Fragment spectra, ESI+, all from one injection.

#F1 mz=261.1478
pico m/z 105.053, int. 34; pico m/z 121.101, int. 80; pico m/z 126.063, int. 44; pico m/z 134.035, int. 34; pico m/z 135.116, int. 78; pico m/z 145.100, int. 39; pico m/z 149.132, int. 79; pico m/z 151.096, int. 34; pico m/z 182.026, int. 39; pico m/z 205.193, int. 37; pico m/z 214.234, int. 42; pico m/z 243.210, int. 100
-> Tentative composition C16H21O3+. A better scan would help confirm this. Eluted at 1888 s.

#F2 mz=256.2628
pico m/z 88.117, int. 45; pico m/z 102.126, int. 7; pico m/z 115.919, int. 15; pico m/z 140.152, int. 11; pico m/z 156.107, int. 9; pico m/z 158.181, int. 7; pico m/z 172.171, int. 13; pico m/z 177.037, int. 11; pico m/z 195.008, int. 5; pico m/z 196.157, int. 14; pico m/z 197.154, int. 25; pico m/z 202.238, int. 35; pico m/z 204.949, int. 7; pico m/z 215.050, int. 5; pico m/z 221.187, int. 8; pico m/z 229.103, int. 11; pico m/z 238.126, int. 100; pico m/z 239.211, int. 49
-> Tentative composition C16H34NO+. A better scan would help confirm this. Some main peaks are unassigned, so the spectrum may be mixed. Eluted at 1935 s.

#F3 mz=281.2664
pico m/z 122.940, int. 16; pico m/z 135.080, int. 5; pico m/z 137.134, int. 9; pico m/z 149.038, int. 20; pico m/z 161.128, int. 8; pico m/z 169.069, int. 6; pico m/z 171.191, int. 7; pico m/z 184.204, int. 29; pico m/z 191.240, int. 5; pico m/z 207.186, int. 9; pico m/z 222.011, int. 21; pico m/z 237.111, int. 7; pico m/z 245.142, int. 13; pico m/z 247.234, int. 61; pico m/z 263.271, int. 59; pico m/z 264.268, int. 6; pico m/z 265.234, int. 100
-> Tentative composition C18H34NO+. The selected precursor is its M+1 isotope peak. Eluted at 2020 s.

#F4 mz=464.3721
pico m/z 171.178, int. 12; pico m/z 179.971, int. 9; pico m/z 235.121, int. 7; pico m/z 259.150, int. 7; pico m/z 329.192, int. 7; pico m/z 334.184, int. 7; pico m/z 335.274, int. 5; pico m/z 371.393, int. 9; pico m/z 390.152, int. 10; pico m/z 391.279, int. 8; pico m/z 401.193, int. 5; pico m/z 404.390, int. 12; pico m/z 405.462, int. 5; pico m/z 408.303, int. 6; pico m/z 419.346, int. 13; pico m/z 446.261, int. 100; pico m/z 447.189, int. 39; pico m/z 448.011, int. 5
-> Tentative composition C28H50NO4+. Eluted at 1885 s.

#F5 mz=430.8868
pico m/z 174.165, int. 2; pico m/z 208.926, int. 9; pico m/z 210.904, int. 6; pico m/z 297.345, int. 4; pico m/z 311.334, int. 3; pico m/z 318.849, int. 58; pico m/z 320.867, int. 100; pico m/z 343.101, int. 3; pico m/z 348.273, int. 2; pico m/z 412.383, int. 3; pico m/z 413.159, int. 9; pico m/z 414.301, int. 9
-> Reads as inorganic or metal-containing ion. A better scan would help confirm this. Eluted at 2076 s.

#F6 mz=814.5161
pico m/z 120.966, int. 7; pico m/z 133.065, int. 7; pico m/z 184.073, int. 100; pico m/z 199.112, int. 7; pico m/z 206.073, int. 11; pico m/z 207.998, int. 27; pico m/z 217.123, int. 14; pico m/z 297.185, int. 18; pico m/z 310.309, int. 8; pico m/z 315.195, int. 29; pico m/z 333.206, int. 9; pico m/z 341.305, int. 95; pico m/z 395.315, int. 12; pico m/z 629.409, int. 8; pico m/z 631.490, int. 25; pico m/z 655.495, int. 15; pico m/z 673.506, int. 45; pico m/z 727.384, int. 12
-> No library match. Formula: undetermined. Eluted at 1877 s.

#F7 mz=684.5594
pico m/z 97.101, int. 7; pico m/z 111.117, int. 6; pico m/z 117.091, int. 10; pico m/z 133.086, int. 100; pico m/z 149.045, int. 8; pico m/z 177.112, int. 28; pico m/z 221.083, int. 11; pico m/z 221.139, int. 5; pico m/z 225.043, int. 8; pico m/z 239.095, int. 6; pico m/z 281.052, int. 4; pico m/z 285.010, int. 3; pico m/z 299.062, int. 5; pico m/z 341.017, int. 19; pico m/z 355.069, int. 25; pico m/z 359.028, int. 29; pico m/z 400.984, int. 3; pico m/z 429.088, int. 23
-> Reads as siloxane background ion. Eluted at 1928 s.

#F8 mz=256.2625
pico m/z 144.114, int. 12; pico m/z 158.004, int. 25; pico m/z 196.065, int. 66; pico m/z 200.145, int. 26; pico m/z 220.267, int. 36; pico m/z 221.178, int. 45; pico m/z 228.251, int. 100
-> Tentative composition C16H34NO+. Some main peaks are unassigned, so the spectrum may be mixed. Eluted at 2133 s.

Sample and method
Source: Mus musculus
Instrument: LTQ Orbitrap Velos
Study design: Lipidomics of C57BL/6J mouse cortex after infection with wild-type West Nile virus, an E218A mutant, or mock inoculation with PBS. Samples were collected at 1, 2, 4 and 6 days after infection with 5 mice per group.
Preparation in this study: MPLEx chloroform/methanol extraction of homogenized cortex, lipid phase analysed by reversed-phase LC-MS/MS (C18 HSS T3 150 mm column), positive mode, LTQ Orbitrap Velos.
Treatment: West Nile virus E218A mutant
Extract: MPLEx chloroform/methanol, lipid phase
Material: brain cortex
Time: 2 days
Strain: C57BL/6J
Method: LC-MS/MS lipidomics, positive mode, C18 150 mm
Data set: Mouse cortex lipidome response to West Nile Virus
Keywords: omics, lipidomics, WNV
